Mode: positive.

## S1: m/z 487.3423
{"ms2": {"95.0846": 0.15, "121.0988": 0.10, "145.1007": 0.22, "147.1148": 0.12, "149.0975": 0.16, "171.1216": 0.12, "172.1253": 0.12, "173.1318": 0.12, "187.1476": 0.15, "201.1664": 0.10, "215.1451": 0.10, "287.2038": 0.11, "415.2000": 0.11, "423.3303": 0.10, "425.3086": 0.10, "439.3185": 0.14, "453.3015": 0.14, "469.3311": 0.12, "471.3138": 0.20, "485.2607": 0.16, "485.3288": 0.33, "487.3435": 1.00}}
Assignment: Best ion formula, uncertain: C30H47O5+. Elutes at 328 s.

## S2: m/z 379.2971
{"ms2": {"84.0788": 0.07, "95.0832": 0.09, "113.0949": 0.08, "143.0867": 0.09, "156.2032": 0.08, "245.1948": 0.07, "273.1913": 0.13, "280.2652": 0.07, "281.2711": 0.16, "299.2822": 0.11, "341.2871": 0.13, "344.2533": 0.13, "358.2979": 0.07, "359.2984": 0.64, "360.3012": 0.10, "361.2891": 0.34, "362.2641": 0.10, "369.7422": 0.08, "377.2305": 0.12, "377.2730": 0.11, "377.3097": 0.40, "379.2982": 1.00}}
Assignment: No annotation. Elutes at 321 s.

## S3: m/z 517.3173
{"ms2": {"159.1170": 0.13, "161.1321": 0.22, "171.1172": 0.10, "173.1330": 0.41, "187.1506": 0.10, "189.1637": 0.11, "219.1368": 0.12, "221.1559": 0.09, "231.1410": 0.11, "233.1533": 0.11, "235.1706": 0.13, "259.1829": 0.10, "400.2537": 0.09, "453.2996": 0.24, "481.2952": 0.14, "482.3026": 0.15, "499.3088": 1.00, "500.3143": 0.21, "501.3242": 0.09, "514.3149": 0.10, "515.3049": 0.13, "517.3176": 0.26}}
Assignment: Likely formula C30H44O7 ([M+H]+, ion C30H45O7+). Elutes at 324 s.
Peak formulas, by exact mass: 517.3176: C30H45O7+ precursor; 482.3026: C30H42O5+•; 481.2952: C30H41O5+ loss of 2 H2O; 453.2996: C29H41O4+ loss of CH2O2 + H2O; 233.1533: C15H21O2+; 219.1368: C14H19O2+; 189.1637: C14H21+; 173.1330: C13H17+; 171.1172: C13H15+; 161.1321: C12H17+; 159.1170: C12H15+

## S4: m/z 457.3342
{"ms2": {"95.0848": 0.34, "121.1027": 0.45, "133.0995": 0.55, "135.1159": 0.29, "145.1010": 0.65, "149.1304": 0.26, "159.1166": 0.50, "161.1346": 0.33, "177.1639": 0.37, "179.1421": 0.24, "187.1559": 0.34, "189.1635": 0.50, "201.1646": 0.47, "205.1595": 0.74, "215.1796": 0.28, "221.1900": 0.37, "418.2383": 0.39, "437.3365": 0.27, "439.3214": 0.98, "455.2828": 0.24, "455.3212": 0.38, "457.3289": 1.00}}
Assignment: The ion is C29H45O4+. This scan alone may not settle the call. Elutes at 318 s.

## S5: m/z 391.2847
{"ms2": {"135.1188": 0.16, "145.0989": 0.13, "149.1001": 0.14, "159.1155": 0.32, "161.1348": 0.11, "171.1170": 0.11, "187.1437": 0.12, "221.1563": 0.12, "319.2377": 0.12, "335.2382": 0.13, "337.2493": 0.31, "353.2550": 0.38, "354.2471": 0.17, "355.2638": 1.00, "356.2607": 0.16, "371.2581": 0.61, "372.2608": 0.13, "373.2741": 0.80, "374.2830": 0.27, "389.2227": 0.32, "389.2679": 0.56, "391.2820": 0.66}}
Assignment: The ion is C24H39O4+. This scan alone may not settle the call. Elutes at 327 s.

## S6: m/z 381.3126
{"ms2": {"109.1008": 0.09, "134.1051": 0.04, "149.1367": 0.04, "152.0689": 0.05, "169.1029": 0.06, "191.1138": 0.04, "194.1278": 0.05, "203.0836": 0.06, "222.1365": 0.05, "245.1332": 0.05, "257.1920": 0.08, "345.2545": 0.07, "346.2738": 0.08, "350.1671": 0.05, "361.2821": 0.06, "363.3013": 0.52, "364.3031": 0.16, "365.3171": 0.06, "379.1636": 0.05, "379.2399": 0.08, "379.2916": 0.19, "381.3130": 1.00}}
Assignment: Losses from the precursor: H2O to 363.3013, H2O + NH3 to 346.2738. Low-mass fragments fit 109.1008 C8H13+. Elutes at 328 s.

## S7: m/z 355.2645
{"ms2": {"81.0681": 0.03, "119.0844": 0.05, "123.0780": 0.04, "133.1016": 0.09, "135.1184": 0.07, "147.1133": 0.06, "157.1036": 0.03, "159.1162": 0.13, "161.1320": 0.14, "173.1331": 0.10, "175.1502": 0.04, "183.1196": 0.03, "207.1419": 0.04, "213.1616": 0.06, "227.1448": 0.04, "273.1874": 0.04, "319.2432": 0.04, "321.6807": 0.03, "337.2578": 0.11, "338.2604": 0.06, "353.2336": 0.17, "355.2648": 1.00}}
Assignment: Low-mass fragments fit 161.1320 C12H17+, 159.1162 C12H15+, 133.1016 C10H13+. Elutes at 312 s.

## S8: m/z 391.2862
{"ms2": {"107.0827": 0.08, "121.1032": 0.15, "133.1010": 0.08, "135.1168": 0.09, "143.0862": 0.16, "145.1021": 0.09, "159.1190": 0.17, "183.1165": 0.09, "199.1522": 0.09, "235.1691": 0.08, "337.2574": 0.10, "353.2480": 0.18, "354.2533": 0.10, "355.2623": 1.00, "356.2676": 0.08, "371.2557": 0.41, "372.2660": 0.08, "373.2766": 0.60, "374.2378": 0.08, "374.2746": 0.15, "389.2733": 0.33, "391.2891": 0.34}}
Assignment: The ion is C24H39O4+. This scan alone may not settle the call. Elutes at 326 s.

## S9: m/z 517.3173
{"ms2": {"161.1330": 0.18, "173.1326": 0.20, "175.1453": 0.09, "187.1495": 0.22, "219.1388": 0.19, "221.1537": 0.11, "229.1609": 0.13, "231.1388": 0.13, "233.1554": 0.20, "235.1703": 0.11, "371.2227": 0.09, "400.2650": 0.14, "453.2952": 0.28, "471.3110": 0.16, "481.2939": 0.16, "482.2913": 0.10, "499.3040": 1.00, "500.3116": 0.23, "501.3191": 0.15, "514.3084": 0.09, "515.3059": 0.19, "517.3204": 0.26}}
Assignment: The ion is C30H45O7+. This scan alone may not settle the call. Elutes at 323 s.
Peak formulas, by exact mass: 517.3204: C30H45O7+ precursor; 500.3116: C30H44O6+•; 499.3040: C30H43O6+ loss of H2O; 481.2939: C30H41O5+ loss of 2 H2O; 471.3110: C29H43O5+ loss of CH2O2; 371.2227: C23H31O4+; 221.1537: C14H21O2+; 173.1326: C13H17+; 161.1330: C12H17+

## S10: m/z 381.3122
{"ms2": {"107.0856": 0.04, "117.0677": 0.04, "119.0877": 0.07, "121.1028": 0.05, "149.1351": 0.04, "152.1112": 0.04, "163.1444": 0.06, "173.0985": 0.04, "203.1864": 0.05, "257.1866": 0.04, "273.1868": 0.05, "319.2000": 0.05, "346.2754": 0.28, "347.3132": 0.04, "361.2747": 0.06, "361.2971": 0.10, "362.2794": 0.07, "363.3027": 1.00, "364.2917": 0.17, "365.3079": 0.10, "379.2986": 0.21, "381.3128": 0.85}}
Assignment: Best ion formula, uncertain: C22H41N2O3+. Elutes at 327 s.

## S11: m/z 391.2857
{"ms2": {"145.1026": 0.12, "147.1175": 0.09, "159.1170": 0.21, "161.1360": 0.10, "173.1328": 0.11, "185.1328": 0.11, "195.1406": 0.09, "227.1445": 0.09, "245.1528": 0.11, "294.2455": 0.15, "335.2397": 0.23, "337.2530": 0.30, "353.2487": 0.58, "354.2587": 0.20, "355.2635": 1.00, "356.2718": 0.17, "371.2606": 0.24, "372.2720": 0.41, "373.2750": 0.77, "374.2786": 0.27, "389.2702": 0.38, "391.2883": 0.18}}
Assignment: The ion is C24H39O4+. Elutes at 315 s.

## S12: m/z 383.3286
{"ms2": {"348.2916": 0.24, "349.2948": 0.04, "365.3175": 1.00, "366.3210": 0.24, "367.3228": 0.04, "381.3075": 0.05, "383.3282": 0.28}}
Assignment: Best ion formula, uncertain: C22H43N2O3+. This scan alone may not settle the call. Elutes at 316 s.

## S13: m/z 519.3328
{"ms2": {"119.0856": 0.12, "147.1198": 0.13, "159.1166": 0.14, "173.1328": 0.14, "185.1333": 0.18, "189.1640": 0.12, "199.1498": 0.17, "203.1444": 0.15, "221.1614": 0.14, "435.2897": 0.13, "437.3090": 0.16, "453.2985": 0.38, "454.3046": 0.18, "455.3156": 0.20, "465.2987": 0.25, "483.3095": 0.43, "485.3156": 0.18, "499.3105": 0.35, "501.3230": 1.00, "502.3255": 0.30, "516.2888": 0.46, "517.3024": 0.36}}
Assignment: The ion is C30H47O7+. Elutes at 317 s.

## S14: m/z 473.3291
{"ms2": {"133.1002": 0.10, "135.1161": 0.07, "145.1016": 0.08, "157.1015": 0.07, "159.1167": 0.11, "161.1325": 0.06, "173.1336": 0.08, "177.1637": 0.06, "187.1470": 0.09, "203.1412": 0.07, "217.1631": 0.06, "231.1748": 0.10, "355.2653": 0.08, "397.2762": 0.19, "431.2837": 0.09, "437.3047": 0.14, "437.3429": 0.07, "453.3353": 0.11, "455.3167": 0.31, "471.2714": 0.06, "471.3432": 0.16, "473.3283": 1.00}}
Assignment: Losses from the precursor: H2O to 455.3167, 2 H2O to 437.3047. Low-mass fragments fit 161.1325 C12H17+, 159.1167 C12H15+, 157.1015 C12H13+, 145.1016 C11H13+, 135.1161 C10H15+. Elutes at 326 s.

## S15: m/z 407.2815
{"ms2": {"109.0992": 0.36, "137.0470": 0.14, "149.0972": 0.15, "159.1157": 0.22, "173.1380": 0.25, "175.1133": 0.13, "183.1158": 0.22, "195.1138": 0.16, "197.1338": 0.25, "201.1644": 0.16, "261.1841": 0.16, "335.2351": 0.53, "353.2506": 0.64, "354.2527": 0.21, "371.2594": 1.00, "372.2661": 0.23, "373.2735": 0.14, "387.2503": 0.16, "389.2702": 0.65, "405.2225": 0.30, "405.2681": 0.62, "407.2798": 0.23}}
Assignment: Likely formula C24H38O5 ([M+H]+, ion C24H39O5+). Elutes at 329 s.

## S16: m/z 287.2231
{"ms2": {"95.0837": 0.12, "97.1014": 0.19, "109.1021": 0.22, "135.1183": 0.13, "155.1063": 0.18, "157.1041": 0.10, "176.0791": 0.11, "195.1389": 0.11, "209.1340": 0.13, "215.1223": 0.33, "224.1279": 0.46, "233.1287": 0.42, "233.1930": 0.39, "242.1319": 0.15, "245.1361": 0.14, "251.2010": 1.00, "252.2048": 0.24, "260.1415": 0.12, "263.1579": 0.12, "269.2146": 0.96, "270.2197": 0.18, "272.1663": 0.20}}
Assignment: The ion is C16H31O4+. Elutes at 316 s.

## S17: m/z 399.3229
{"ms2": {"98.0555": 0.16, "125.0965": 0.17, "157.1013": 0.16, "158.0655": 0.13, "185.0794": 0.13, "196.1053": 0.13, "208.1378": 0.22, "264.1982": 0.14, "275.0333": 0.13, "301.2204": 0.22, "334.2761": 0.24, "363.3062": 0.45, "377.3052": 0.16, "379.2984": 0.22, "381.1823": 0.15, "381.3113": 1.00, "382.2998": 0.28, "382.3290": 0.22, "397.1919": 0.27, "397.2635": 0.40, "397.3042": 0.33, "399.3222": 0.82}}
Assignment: Best ion formula, uncertain: C22H43N2O4+. Elutes at 311 s.

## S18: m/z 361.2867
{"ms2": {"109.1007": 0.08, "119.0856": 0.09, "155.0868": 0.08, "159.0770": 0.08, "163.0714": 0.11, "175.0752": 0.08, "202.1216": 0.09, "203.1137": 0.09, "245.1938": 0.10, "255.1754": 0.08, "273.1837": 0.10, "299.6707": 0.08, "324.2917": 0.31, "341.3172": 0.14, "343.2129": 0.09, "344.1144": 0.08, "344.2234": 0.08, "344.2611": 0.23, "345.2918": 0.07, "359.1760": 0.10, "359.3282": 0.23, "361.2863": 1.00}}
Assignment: Best ion formula, uncertain: C22H37N2O2+. This scan alone may not settle the call. Elutes at 315 s.

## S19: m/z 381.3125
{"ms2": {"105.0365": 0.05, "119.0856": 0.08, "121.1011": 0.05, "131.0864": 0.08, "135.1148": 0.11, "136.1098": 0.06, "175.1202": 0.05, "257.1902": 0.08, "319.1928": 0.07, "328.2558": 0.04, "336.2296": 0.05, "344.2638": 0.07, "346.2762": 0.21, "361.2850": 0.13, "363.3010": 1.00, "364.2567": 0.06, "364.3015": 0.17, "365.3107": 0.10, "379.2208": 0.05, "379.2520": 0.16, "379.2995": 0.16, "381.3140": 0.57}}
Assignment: Losses from the precursor: H2O to 363.3010. Tentative formulas, best first: C22H41N2O3+ (31% of fragment height). If right, neutral C22H40N2O3, [M+H]+. If C22H41N2O3+: fragment formulas: 363.3010 C22H39N2O2+, 121.1011 C9H13+, 119.0856 C9H11+. Elutes at 326 s.

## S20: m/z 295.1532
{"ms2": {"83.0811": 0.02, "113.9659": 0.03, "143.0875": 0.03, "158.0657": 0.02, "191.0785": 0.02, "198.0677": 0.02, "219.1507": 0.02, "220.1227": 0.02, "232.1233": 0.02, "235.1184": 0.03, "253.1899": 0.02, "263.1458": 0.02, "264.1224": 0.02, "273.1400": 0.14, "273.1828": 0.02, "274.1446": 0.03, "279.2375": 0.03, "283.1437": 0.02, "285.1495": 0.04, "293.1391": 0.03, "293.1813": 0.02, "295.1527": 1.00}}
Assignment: Best ion formula, uncertain: C14H24NaO5+. This ion alone may not settle the call. Elutes at 319 s.

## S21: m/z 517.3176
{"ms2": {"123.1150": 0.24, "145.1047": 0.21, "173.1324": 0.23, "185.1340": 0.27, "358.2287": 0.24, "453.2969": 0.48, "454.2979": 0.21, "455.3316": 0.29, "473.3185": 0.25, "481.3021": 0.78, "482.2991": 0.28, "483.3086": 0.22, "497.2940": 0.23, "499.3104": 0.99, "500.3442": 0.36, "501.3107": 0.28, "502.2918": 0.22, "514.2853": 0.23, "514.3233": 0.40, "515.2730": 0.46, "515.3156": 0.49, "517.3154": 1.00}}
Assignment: The ion is C30H45O7+. Elutes at 326 s.

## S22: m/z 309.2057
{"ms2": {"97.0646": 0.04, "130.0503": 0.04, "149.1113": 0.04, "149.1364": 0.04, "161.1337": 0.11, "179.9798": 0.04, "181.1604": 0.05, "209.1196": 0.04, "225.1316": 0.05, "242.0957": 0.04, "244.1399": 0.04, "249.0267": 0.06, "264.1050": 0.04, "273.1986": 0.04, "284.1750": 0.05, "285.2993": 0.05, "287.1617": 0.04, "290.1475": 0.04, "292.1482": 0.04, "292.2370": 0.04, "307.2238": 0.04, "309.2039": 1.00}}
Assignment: The ion is C16H30NaO4+. This ion alone may not settle the call. Elutes at 317 s.

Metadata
Source: Mus musculus
Mass spectrometer: maXis
Preparation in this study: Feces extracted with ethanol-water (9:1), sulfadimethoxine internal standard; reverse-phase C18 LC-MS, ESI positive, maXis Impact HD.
Genotype: Iga knockout
Antibiotics: none
Health: no IgA
Time: 6 months
Material: feces
Method: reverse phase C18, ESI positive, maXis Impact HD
Extract: ethanol-water (9:1)
Strain: C57Bl/6
Treatment: normal chow diet
Project: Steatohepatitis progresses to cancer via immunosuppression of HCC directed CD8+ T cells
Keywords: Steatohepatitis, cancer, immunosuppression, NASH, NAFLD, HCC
